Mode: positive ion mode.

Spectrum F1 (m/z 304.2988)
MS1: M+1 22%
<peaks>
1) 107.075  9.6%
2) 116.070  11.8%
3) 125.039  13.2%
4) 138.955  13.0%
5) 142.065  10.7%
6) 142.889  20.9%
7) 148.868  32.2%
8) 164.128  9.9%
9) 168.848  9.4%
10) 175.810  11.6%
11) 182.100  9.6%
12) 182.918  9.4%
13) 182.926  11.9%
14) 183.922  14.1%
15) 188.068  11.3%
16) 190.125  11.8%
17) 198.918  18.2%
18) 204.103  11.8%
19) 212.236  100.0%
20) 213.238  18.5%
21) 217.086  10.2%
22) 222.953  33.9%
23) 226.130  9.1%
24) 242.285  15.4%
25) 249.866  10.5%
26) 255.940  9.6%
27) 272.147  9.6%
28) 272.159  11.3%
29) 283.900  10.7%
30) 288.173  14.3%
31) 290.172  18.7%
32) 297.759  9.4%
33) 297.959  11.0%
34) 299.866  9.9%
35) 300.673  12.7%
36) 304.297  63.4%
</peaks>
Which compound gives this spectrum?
No annotation. RT = 867 s Energy setting: 15.

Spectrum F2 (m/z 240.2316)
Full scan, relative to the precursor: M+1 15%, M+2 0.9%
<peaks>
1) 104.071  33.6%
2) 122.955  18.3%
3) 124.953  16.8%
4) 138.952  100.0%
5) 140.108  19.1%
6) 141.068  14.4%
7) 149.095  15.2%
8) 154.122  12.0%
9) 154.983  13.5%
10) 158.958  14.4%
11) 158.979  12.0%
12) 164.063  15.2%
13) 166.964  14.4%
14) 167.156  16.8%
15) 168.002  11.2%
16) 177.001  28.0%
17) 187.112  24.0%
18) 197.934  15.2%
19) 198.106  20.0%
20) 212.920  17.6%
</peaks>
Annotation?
Low-mass fragments fit 140.108 C8H14NO+. RT = 871 s Energy setting: 15.

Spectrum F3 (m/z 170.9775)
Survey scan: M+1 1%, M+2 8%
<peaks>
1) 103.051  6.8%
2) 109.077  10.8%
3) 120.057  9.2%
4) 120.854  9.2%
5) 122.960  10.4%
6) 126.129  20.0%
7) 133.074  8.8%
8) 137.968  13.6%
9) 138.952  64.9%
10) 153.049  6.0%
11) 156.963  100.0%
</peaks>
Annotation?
Likely inorganic or metal-containing ion. (p = 0.80). RT = 873 s Energy setting: 15.

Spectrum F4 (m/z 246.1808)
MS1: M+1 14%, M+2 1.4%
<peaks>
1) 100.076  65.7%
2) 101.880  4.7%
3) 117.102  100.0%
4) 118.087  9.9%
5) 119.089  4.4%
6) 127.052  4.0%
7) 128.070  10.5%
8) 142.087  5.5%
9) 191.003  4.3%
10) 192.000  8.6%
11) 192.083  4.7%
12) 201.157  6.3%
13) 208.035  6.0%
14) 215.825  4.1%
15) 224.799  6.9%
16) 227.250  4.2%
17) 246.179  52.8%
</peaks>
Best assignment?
Low-mass fragments fit 142.087 C7H12NO2+, 118.087 C5H12NO2+, 117.102 C5H13N2O+. Formula candidates: C11H24N3O3+ (48% of fragment height). RT = 875 s Energy setting: 15.

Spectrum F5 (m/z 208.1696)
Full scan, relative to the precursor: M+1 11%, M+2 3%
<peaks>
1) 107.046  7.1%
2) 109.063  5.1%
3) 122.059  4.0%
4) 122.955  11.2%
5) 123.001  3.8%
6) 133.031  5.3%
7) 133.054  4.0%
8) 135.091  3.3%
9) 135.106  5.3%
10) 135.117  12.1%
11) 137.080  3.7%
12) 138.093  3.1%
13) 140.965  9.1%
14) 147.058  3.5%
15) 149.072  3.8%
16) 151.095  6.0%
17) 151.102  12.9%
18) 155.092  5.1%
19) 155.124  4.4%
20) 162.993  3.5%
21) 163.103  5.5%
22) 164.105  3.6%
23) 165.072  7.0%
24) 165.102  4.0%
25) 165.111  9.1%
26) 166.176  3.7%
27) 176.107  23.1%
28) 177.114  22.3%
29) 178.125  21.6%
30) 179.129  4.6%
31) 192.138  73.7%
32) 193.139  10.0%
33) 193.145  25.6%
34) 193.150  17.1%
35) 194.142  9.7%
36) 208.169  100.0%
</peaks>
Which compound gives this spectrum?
Ion formula probably C13H22NO+. RT = 877 s Energy setting: 15.

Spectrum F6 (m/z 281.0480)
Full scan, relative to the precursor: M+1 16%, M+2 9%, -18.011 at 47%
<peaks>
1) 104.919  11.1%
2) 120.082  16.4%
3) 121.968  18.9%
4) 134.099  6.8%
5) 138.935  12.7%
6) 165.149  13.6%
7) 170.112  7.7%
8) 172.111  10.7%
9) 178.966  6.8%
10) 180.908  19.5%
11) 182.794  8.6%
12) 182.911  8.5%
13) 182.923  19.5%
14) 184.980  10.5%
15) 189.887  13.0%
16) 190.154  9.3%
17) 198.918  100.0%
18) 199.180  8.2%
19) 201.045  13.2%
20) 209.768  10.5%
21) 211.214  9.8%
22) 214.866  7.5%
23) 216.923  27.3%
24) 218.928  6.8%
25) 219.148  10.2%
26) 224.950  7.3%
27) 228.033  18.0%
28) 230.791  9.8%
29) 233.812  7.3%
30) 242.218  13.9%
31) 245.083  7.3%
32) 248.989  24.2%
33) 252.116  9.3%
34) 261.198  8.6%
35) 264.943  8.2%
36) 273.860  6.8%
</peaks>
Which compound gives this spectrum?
Unassigned. RT = 878 s Energy setting: 15.

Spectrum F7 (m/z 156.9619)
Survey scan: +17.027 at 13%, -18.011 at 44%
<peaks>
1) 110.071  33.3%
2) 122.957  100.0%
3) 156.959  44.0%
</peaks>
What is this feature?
Ion formula probably C2H5O4S2+. A better scan would help confirm this. RT = 879 s Energy setting: 15.

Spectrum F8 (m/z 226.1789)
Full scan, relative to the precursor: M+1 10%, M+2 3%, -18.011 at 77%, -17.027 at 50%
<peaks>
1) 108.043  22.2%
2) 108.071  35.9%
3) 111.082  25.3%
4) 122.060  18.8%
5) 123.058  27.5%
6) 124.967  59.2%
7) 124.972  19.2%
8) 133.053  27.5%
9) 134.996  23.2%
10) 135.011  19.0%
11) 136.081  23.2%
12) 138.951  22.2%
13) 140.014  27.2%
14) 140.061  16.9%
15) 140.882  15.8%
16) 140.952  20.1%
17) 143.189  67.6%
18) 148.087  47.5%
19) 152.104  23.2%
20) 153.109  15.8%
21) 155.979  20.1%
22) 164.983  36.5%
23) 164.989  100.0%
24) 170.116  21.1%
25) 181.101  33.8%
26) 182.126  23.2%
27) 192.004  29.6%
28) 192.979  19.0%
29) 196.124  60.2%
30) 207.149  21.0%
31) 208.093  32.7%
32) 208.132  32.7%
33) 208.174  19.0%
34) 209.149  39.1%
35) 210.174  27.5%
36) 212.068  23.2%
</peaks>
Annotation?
Ion formula probably C13H24NO2+. Some main peaks are unassigned, so the spectrum may be mixed. RT = 885 s Energy setting: 15.

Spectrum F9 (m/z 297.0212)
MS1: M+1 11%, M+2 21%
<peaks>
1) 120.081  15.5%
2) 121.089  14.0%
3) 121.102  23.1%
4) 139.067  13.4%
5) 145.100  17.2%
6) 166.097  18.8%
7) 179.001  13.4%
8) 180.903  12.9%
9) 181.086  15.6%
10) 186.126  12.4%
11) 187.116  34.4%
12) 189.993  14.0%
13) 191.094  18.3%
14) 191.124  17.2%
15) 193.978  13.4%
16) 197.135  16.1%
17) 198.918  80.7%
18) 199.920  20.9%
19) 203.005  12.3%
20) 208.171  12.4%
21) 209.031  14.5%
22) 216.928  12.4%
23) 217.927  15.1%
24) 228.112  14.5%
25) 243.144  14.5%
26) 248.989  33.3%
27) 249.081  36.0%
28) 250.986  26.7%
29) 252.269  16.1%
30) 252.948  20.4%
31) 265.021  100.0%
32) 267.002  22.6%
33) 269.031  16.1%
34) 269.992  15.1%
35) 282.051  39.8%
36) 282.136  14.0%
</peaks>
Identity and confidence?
Not annotated. RT = 905 s Energy setting: 15.

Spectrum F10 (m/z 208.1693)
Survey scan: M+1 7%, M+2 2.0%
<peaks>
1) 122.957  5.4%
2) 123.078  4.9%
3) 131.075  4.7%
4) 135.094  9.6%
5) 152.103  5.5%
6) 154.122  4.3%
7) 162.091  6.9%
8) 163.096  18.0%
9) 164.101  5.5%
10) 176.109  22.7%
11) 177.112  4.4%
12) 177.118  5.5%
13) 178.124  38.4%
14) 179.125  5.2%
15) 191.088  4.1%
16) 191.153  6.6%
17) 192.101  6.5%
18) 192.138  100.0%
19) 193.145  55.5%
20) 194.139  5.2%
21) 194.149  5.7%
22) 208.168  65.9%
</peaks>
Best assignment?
Likely formula C13H21NO ([M+H]+, ion C13H22NO+). A better scan would help confirm this. (p = 0.74). RT = 907 s Energy setting: 15.
Assigned peaks: m/z 208.168 C13H22NO+ (precursor); m/z 192.138 C12H18NO+ loss of CH4; m/z 178.124 C11H16NO+ loss of C2H6; m/z 154.122 C9H16NO+ loss of C4H6
Candidates for C13H21NO [M+H]+, with the chance of each: 0.04 CC(C)(C)c1cccc(C(C)(C)CO)n1 (in silico); 0.03 2,6-ditert-butyl-1H-pyridin-4-one, CC(C)(C)c1cc(=O)cc(C(C)(C)C)[nH]1; 0.03 3,6-ditert-butyl-1H-pyridin-2-one, CC(C)(C)c1ccc(C(C)(C)C)c(=O)[nH]1; 0.90 none of these

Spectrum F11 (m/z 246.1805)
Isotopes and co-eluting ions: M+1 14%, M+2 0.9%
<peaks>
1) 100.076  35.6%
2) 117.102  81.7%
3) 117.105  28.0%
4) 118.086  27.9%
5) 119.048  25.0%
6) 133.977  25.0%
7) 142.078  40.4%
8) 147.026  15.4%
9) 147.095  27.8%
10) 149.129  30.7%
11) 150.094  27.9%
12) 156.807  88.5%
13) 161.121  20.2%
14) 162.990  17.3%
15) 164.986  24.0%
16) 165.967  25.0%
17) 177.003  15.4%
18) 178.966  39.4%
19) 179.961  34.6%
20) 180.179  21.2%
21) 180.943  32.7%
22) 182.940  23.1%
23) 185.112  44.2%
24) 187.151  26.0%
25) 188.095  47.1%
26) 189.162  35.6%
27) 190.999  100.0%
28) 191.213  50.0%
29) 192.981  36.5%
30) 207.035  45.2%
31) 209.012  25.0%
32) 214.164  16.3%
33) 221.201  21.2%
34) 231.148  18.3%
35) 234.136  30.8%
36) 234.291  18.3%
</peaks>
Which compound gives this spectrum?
Low-mass fragments fit 118.086 C5H12NO2+, 117.102 C5H13N2O+. RT = 908 s Energy setting: 15.

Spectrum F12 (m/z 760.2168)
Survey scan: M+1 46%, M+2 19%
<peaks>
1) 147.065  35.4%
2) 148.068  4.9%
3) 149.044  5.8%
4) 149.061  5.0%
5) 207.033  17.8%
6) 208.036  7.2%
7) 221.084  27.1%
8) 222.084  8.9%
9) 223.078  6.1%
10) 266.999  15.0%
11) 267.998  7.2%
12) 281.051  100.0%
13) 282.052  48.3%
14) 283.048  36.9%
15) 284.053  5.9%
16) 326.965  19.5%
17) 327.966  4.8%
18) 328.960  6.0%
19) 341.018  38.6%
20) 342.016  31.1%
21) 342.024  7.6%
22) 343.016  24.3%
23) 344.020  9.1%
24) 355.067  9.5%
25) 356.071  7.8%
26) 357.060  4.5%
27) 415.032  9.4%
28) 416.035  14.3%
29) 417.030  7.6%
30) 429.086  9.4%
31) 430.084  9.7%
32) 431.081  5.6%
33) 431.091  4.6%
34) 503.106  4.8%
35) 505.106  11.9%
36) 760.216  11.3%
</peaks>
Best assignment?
Likely siloxane background ion. (p = 0.95). RT = 923 s Energy setting: 15.

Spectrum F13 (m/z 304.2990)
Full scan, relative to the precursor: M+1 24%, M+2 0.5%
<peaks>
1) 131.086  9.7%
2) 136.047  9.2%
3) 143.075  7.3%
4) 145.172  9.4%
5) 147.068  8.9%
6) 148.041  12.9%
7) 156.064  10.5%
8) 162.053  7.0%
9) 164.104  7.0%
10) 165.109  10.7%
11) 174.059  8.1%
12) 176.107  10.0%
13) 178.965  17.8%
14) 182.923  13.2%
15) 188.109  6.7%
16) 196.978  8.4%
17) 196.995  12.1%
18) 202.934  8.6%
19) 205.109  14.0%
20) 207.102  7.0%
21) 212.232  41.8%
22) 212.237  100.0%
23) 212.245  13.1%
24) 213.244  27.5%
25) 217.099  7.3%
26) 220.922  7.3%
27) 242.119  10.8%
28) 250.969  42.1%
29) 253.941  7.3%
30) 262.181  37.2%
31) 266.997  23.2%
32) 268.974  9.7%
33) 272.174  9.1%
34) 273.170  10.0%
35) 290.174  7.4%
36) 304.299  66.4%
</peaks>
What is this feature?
[M]+ of C21H38N; a weak lead is Benzododecinium, CCCCCCCCCCCC[N+](C)(C)Cc1ccccc1 or something close to it. Some main peaks are unassigned, so the spectrum may be mixed. RT = 933 s Energy setting: 15.

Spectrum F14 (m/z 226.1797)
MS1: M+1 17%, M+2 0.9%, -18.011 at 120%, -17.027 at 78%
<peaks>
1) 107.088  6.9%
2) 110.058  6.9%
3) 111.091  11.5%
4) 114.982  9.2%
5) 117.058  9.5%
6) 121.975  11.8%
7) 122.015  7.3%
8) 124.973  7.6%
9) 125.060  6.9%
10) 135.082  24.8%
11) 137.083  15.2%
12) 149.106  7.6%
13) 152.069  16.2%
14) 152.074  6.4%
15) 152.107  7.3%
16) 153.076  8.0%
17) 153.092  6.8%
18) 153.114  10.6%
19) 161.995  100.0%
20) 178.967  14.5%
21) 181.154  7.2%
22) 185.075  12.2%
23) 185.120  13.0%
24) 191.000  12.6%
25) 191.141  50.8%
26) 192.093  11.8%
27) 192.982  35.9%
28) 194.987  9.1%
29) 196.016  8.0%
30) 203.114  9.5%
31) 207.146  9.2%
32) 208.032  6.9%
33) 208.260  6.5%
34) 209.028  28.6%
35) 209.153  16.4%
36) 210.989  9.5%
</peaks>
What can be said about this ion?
Ion formula probably C13H24NO2+. Some main peaks are unassigned, so the spectrum may be mixed. RT = 933 s Energy setting: 15.

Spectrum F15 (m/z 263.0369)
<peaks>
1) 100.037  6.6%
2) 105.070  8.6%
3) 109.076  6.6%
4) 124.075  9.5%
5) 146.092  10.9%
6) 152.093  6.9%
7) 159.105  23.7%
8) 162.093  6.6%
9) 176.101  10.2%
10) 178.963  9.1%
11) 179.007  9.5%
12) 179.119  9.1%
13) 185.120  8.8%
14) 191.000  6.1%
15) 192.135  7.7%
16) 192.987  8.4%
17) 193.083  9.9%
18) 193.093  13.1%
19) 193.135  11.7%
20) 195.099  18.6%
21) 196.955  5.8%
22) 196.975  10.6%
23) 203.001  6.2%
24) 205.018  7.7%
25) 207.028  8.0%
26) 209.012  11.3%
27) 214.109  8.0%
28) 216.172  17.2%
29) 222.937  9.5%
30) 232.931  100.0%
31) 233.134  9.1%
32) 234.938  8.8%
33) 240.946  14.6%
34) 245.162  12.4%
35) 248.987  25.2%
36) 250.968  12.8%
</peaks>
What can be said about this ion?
Low-mass fragments fit 105.070 C8H9+. RT = 934 s Energy setting: 15.

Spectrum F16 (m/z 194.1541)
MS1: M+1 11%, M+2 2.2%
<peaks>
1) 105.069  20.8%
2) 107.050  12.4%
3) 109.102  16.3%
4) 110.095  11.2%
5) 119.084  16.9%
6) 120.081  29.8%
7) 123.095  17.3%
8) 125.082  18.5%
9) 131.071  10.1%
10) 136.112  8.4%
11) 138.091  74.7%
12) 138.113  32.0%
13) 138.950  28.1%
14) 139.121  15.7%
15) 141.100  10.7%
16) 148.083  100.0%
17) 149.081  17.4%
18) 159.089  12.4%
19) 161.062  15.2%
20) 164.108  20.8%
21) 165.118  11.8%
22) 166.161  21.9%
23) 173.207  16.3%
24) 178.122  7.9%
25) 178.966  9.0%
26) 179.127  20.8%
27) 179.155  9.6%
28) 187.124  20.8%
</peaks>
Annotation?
Ion formula probably C12H20NO+. A better scan would help confirm this. Some main peaks are unassigned, so the spectrum may be mixed. RT = 945 s Energy setting: 15.

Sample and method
MS platform: Waters SYNAPT G2-S
